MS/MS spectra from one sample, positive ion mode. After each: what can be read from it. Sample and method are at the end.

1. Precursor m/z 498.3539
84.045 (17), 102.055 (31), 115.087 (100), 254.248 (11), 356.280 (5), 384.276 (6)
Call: Likely formula C26H47N3O6 ([M+H]+, ion C26H48N3O6+). Retention 304 s.
Fragment ions: m/z 384.276 C21H38NO5+ (loss of C5H10N2O); m/z 356.280 C20H38NO4+ (loss of C6H10N2O2); m/z 254.248 C16H32NO+; m/z 115.087 C5H11N2O+; m/z 102.055 C4H8NO2+; m/z 84.045 C4H6NO+

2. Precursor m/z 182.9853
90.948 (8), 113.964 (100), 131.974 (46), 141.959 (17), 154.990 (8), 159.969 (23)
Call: Reads as inorganic or metal-containing ion. Retention 305 s.

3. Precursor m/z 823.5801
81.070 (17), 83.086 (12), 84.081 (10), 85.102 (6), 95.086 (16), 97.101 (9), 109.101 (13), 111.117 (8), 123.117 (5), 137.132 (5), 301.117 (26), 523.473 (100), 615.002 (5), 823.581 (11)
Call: Tentatively CCCCCCCCCCCCCCC(=O)OCC(COP(=O)(O)OCC(O)COC(=O)C(N)CCCCN)OC(=O)CCCCCCCCCCCCCC or a related isomer (C42H83N2O11P, [M+H]+). Class: Glycerophospholipids. Retention 305 s.
Candidates for C42H83N2O11P [M+H]+, with the chance of each: CCCCCCCCCCCCCCC(=O)OCC(COP(=O)(O)OCC(O)COC(=O)C(N)CCCCN)OC(=O)CCCCCCCCCCCCCC: 0.32; CC(C)CCCCCCCCCCCC(=O)OCC(COP(=O)(O)OCC(O)COC(=O)C(N)CCCCN)OC(=O)CCCCCCCCCCCC(C)C (in silico): 0.06; other: 0.62
Fragment ions: m/z 823.581 precursor; m/z 301.117 C9H22N2O7P+; m/z 137.132 C10H17+; m/z 123.117 C9H15+; m/z 111.117 C8H15+; m/z 109.101 C8H13+; m/z 97.101 C7H13+; m/z 95.086 C7H11+; m/z 85.102 C6H13+; m/z 84.081 C5H10N+; m/z 83.086 C6H11+; m/z 81.070 C6H9+

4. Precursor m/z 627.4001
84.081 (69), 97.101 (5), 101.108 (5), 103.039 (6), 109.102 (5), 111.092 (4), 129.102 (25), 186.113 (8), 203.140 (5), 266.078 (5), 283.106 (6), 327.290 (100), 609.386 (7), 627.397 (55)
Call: Candidate ion formulas, none certain: C36H55N2O7+ (83% of fragment height); C29H60N2O10P+ (87% of fragment height); C34H56N2NaO7+ (84% of fragment height). Top candidate: [M+H]+ of C36H54N2O7. If C36H55N2O7+: main product ions: 327.290 C20H39O3+, 203.140 C9H19N2O3+, 186.113 C9H16NO3+, 129.102 C6H13N2O+, 111.092 C6H11N2+, 109.102 C8H13+, 103.039 C4H7O3+, 101.108 C5H13N2+, 97.101 C7H13+, 84.081 C5H10N+. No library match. Retention 310 s.

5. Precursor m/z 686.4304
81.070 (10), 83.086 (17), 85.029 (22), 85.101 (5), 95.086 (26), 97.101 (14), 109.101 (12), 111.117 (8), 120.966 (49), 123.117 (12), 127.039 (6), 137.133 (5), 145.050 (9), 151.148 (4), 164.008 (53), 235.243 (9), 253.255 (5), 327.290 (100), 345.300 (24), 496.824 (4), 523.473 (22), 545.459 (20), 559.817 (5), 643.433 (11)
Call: Best ion formula, uncertain: C32H64NO14+. Retention 312 s.
Fragment ions: m/z 345.300 C20H41O4+; m/z 327.290 C20H39O3+; m/z 235.243 C17H31+; m/z 151.148 C11H19+; m/z 145.050 C6H9O4+; m/z 137.133 C10H17+; m/z 127.039 C6H7O3+; m/z 123.117 C9H15+; m/z 111.117 C8H15+; m/z 109.101 C8H13+; m/z 97.101 C7H13+; m/z 95.086 C7H11+; m/z 85.101 C6H13+; m/z 85.029 C4H5O2+; m/z 83.086 C6H11+; m/z 81.070 C6H9+

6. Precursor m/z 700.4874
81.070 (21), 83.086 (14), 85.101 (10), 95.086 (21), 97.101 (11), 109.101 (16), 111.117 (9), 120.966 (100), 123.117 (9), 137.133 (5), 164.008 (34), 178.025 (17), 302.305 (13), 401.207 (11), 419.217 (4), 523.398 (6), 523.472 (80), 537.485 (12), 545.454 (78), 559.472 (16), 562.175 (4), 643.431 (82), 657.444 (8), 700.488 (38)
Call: Composition C36H72NNaO8P+; not identified further. Class: Glycerophospholipids. Retention 317 s.
Fragment ions: m/z 700.488 precursor; m/z 657.444 C34H67NaO8P+ (loss of C2H5N); m/z 643.431 C33H65NaO8P+ (loss of C3H7N); m/z 559.472 C34H64NaO4+ (loss of C2H8NO4P); m/z 419.217 C18H37NaO7P+; m/z 401.207 C18H35NaO6P+; m/z 302.305 C18H40NO2+; m/z 178.025 C3H10NNaO4P+; m/z 164.008 C2H8NNaO4P+; m/z 137.133 C10H17+; m/z 123.117 C9H15+; m/z 111.117 C8H15+; m/z 109.101 C8H13+; m/z 97.101 C7H13+; m/z 95.086 C7H11+; m/z 85.101 C6H13+; m/z 83.086 C6H11+; m/z 81.070 C6H9+

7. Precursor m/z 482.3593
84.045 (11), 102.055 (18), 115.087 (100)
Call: Likely formula C26H47N3O5 ([M+H]+, ion C26H48N3O5+). Class: Carboxylic acids and derivatives. Retention 319 s.
Candidates for C26H47N3O5 [M+H]+, with the chance of each: CCCCCCCCCCCCCCCC(=O)NC(CCC(=O)O)C(=O)NC1CCCNC1=O (in silico): 0.13; other: 0.87
Fragment ions: m/z 115.087 C5H11N2O+; m/z 102.055 C4H8NO2+; m/z 84.045 C4H6NO+

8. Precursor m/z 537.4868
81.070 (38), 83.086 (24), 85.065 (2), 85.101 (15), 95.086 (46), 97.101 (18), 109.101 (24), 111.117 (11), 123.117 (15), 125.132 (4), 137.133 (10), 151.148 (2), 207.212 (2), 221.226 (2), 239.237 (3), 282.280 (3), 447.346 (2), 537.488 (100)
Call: Candidate ion formulas, none certain: C34H65O4+ (90% of fragment height). If C34H65O4+: assigned ions: 239.237 C16H31O+, 221.226 C16H29+, 207.212 C15H27+, 151.148 C11H19+, 137.133 C10H17+, 125.132 C9H17+, 123.117 C9H15+, 111.117 C8H15+, 109.101 C8H13+, 97.101 C7H13+, 95.086 C7H11+, 85.101 C6H13+, 85.065 C5H9O+, 83.086 C6H11+, 81.070 C6H9+. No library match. Retention 320 s.

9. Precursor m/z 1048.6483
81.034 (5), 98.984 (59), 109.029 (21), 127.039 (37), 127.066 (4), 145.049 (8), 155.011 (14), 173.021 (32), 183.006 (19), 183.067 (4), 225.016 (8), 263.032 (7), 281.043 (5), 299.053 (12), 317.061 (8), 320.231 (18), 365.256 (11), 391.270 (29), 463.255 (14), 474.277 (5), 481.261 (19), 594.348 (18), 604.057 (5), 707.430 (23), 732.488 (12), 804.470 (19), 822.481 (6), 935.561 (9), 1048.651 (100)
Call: Likely formula C51H91N7O14 ([M+Na]+, ion C51H91N7NaO14+). A better scan would help confirm this. Retention 321 s.
Candidates for C51H91N7O14 [M+Na]+, with the chance of each: CC(C)CCCCCCCC(O)CC(=O)NC(CCC(=O)O)C(=O)NC(CC(C)C)C(=O)NC(CC(C)C)C(=O)NC(C(=O)NC(CC(=O)O)C(=O)NC(CC(C)C)C(=O)NC(CC(C)C)C(=O)O)C(C)C: 0.43; other: 0.57
Fragment ions: m/z 1048.651 precursor; m/z 225.016 C11H6NaO4+; m/z 183.067 C10H7N4+; m/z 127.039 C6H7O3+; m/z 109.029 C6H5O2+; m/z 81.034 C5H5O+

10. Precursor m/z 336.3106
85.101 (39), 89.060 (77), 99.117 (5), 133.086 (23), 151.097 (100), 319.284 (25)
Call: [M+NH4]+ of C18H38O4; probably Triethylene Glycol Monododecyl Ether, CCCCCCCCCCCCOCCOCCOCCO or a near isomer. Retention 323 s.
Candidates for C18H38O4 [M+NH4]+, with the chance of each: Triethylene Glycol Monododecyl Ether, CCCCCCCCCCCCOCCOCCOCCO: 0.72; 2-[2-[2-(10-methylundecoxy)ethoxy]ethoxy]ethanol, CC(C)CCCCCCCCCOCCOCCOCCO: 0.06; 2-[2-[2-(3-methylundecoxy)ethoxy]ethoxy]ethanol, CCCCCCCCC(C)CCOCCOCCOCCO: 0.05; 2-[2-[2-(9-methylundecoxy)ethoxy]ethoxy]ethanol, CCC(C)CCCCCCCCOCCOCCOCCO: 0.04; 2-[2-[2-(5-methylundecoxy)ethoxy]ethoxy]ethanol, CCCCCCC(C)CCCCOCCOCCOCCO: 0.03; other: 0.10
Fragment ions: m/z 319.284 C18H39O4+ (loss of NH3); m/z 151.097 C6H15O4+ (loss of C12H27N); m/z 99.117 C7H15+; m/z 85.101 C6H13+

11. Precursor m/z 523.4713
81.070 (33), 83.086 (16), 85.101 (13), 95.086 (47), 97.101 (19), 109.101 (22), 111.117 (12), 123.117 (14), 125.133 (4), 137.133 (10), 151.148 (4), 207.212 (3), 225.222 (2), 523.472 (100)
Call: Best ion formula, uncertain: C33H63O4+. Retention 324 s.
Fragment ions: m/z 523.472 precursor; m/z 225.222 C15H29O+; m/z 207.212 C15H27+; m/z 151.148 C11H19+; m/z 137.133 C10H17+; m/z 125.133 C9H17+; m/z 123.117 C9H15+; m/z 111.117 C8H15+; m/z 109.101 C8H13+; m/z 97.101 C7H13+; m/z 95.086 C7H11+; m/z 85.101 C6H13+; m/z 83.086 C6H11+; m/z 81.070 C6H9+

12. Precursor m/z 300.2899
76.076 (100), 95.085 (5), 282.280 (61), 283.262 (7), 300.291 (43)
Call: Tentatively N-(2-hydroxypropyl)pentadecanamide, CCCCCCCCCCCCCCC(=O)NCC(C)O or a related isomer (C18H37NO2, [M+H]+). Class: Fatty Acyls. Retention 327 s.
Candidates for C18H37NO2 [M+H]+, with the chance of each: N-(2-hydroxypropyl)pentadecanamide, CCCCCCCCCCCCCCC(=O)NCC(C)O: 0.66; N-(3-hydroxypropyl)pentadecanamide, CCCCCCCCCCCCCCC(=O)NCCCO: 0.08; other: 0.26
Fragment ions: m/z 300.291 precursor; m/z 282.280 C18H36NO+ (loss of H2O); m/z 95.085 C7H11+; m/z 76.076 C3H10NO+

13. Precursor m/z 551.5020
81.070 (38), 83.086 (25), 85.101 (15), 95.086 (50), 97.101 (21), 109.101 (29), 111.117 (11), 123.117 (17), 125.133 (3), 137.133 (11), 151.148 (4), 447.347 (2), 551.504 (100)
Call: Best ion formula, uncertain: C35H67O4+. Class: Glycerolipids. Retention 327 s.
Fragment ions: m/z 551.504 precursor; m/z 151.148 C11H19+; m/z 137.133 C10H17+; m/z 125.133 C9H17+; m/z 123.117 C9H15+; m/z 111.117 C8H15+; m/z 109.101 C8H13+; m/z 97.101 C7H13+; m/z 95.086 C7H11+; m/z 85.101 C6H13+; m/z 83.086 C6H11+; m/z 81.070 C6H9+

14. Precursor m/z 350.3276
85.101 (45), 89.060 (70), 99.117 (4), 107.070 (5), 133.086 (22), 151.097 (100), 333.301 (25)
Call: Tentatively 2-[2-(2-tridecoxyethoxy)ethoxy]ethanol, CCCCCCCCCCCCCOCCOCCOCCO or a related isomer (C19H40O4, [M+NH4]+). Class: Organooxygen compounds. Retention 328 s.
Candidates for C19H40O4 [M+NH4]+, with the chance of each: 2-[2-(2-tridecoxyethoxy)ethoxy]ethanol, CCCCCCCCCCCCCOCCOCCOCCO: 0.57; other: 0.43
Fragment ions: m/z 333.301 C19H41O4+ (loss of NH3); m/z 151.097 C6H15O4+ (loss of C13H29N); m/z 107.070 C4H11O3+; m/z 99.117 C7H15+; m/z 85.101 C6H13+

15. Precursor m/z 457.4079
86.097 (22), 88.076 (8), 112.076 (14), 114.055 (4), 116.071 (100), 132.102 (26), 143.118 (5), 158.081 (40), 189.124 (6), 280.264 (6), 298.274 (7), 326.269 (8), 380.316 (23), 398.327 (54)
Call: Low-mass fragments fit 158.081 C7H12NO3+, 116.071 C5H10NO2+, 88.076 C4H10NO+, 86.097 C5H12N+. Formula: undetermined. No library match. Retention 329 s.

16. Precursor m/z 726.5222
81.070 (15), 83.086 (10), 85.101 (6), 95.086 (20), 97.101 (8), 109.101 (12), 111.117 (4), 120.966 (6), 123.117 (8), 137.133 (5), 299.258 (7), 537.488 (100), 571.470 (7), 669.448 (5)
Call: Low-mass fragments fit 123.117 C9H15+, 109.101 C8H13+, 97.101 C7H13+, 95.086 C7H11+, 85.101 C6H13+, 83.086 C6H11+, 81.070 C6H9+. Formula: undetermined. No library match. Retention 329 s.

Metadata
Sample origin: Bacillus subtilis
Acquired on: Q Exactive
Data set: Bacillus-Fungus interaction IV
Keywords: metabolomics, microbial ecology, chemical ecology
